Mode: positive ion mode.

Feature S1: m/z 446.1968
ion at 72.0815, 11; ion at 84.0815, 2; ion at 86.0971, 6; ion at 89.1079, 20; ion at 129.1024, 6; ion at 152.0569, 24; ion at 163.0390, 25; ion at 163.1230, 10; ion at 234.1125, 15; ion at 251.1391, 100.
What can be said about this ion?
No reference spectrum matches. No confident formula. Low-mass fragments fit 163.1230 C10H15N2+, 129.1024 C6H13N2O+, 89.1079 C4H13N2+, 86.0971 C5H12N+, 72.0815 C4H10N+. RT = 2.0 min

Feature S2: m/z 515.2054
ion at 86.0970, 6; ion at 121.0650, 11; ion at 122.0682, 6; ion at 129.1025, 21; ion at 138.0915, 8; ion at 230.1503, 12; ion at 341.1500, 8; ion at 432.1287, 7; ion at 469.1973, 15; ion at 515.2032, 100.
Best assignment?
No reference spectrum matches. No confident formula. Low-mass fragments fit 138.0915 C8H12NO+, 129.1025 C6H13N2O+, 121.0650 C8H9O+, 86.0970 C5H12N+. RT = 2.3 min

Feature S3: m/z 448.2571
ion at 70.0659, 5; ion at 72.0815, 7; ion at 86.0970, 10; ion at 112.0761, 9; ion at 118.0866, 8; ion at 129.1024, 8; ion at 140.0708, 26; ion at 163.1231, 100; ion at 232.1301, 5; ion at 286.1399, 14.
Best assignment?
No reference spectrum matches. No confident formula. Low-mass fragments fit 163.1231 C10H15N2+, 140.0708 C7H10NO2+, 129.1024 C6H13N2O+, 118.0866 C5H12NO2+, 112.0761 C6H10NO+, 86.0970 C5H12N+, 72.0815 C4H10N+, 70.0659 C4H8N+. RT = 2.3 min

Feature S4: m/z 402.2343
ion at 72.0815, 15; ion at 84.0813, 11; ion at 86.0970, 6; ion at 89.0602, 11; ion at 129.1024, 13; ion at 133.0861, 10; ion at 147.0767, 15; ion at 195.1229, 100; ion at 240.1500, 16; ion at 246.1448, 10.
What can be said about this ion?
Ion formula probably C17H32N5O6+. Estimated probability 0.51. RT = 2.3 min.
Peak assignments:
- 72.0815 C4H10N+
- 84.0813 C5H10N+
- 86.0970 C5H12N+
- 89.0602 C4H9O2+
- 129.1024 C6H13N2O+
- 133.0861 C6H13O3+
- 147.0767 C5H11N2O3+
- 195.1229 C8H19O5+
- 240.1500 C15H18N3+
- 246.1448 C10H20N3O4+

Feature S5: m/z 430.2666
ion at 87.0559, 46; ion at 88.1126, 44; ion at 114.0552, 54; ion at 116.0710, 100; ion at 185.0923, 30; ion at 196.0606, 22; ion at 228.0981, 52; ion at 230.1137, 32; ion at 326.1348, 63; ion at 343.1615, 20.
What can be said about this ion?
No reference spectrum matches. No confident formula. Low-mass fragments fit 116.0710 C5H10NO2+, 114.0552 C5H8NO2+, 88.1126 C5H14N+, 87.0559 C3H7N2O+. RT = 2.4 min

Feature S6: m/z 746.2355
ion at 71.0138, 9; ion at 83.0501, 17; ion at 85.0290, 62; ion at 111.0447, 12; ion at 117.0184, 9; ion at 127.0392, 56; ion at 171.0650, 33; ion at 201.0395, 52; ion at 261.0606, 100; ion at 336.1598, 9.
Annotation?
C28H44NO22+; most likely C28H40O22 as [M+NH4]+. No structure assigned. Estimated probability 0.83. RT = 2.5 min.
Peak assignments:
- 71.0138 C3H3O2+
- 83.0501 C5H7O+
- 85.0290 C4H5O2+
- 111.0447 C6H7O2+
- 117.0184 C4H5O4+
- 127.0392 C6H7O3+
- 171.0650 C8H11O4+
- 201.0395 C8H9O6+
- 261.0606 C10H13O8+
- 336.1598 C21H22NO3+

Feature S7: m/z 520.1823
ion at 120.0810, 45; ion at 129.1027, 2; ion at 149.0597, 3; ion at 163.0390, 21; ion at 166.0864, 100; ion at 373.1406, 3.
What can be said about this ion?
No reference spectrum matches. No confident formula. Low-mass fragments fit 120.0810 C8H10N+. RT = 2.5 min

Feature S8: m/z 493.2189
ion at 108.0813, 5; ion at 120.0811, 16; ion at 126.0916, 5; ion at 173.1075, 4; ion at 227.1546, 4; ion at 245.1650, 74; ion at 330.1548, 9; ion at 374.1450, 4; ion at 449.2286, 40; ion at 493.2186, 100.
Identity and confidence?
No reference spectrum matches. Candidate ion formulas, none certain: C24H33N2O9+, score 0.21; C25H37N2O4S2+, score 0.10. Losses from the precursor: CO2 to 449.2286. Low-mass fragments fit 173.1075 C11H13N2+, 126.0916 C7H12NO+, 120.0811 C8H10N+, 108.0813 C7H10N+. RT = 2.6 min

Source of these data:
Organism listed for the study: Viridiplantae
Mass spectrometer: Orbitrap Fusion
Setting: botanical garden, adult live plants
Dataset: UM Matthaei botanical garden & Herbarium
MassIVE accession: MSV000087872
